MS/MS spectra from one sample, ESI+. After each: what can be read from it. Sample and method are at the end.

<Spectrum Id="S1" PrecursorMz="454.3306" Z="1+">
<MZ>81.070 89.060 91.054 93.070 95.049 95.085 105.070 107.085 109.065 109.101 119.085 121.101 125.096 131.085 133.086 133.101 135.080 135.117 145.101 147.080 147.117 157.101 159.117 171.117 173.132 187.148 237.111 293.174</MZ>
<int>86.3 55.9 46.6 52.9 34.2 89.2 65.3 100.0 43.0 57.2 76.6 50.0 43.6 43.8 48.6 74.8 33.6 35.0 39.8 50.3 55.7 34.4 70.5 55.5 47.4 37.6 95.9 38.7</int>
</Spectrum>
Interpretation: Composition C29H44NO3+; not identified further. This scan alone may not settle the call. (p = 0.92). Retention time: 630 s.

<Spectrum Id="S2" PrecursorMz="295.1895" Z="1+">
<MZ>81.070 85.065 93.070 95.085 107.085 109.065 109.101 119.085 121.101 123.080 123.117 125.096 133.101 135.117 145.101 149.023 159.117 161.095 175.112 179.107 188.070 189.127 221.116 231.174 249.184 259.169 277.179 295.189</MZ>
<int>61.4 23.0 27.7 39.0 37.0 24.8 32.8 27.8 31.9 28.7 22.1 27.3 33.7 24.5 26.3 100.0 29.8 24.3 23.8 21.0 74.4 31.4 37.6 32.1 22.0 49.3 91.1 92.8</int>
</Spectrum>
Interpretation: Ion C17H27O4+, likely [M+H]+ of C17H26O4; structure open. (p = 0.84). Retention time: 549 s.

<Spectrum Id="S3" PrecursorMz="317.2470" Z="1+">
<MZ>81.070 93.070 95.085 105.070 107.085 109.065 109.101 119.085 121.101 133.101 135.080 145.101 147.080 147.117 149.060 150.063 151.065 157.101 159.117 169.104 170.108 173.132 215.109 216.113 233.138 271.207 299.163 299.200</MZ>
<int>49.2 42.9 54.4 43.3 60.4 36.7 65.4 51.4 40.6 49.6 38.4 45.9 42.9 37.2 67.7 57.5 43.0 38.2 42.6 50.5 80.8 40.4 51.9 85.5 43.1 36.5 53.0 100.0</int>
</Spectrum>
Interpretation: Composition C21H33O2+; not identified further. (p = 1.00). Retention time: 593 s.
Candidates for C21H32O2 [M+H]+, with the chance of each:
Norboletone, CCC1(O)CCC2C3CCC4=CC(=O)CCC4C3CCC21CC 6%
3-Hydroxypregn-14-ene-20-one, CC(=O)C1CC=C2C3CCC4CC(O)CCC4(C)C3CCC21C 5%
pregnenolone, CC(=O)C1CCC2C3CC=C4CC(O)CCC4(C)C3CCC12C 3%
not listed 86%

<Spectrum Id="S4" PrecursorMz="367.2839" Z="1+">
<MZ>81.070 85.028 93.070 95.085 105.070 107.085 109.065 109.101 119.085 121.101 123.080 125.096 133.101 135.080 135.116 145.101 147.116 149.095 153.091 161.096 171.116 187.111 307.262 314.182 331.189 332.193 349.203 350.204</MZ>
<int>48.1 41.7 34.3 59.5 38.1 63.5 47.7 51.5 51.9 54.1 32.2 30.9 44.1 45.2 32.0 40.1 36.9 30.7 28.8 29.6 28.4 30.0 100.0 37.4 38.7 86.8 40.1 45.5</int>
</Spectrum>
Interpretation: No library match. No formula scored well. Neutral losses: C2H4O2 to 307.262. Low-mass fragments fit 119.085 C9H11+, 107.085 C8H11+, 95.085 C7H11+. Retention time: 525 s.

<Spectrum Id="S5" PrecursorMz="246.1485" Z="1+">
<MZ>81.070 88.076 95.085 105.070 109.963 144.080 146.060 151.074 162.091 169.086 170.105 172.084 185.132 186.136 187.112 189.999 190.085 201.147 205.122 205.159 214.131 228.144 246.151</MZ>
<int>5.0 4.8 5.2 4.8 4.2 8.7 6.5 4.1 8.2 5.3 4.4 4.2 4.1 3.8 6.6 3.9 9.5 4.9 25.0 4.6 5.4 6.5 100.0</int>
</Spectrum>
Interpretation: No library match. Tentative formulas, best first: C15H20NO2+ (60% of fragment height). Neutral losses: C4H8 to 190.085. Low-mass fragments fit 144.080 C10H10N+, 95.085 C7H11+, 81.070 C6H9+. Retention time: 589 s.

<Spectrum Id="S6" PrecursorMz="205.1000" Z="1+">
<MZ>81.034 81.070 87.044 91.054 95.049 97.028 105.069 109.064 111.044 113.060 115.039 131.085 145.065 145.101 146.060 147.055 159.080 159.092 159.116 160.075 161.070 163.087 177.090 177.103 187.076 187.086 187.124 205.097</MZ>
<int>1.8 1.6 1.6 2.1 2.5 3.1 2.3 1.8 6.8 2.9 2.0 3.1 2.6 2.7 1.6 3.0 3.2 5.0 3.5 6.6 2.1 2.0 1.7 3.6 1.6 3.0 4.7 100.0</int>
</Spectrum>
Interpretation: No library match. No formula scored well. Low-mass fragments fit 131.085 C10H11+, 113.060 C6H9O2+, 105.069 C8H9+. Retention time: 190 s.

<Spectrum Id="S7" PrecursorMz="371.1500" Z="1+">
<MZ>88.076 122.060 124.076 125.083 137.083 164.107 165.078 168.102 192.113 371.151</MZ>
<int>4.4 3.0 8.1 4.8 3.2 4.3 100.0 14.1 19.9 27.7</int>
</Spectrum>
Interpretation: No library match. Tentative formulas, best first: C22H19N4O2+ (100% of fragment height). Low-mass fragments fit 124.076 C7H10NO+. Retention time: 431 s.

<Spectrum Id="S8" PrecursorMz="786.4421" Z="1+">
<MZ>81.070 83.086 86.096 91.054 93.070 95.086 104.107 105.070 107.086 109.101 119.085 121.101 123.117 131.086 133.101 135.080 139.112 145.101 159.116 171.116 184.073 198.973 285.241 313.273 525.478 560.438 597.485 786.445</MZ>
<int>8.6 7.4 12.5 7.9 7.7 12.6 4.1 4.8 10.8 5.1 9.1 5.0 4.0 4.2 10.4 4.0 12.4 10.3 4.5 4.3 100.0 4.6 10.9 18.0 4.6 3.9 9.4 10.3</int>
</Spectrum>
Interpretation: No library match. No formula scored well. Low-mass fragments fit 139.112 C9H15O+, 95.086 C7H11+, 86.096 C5H12N+. Retention time: 635 s.
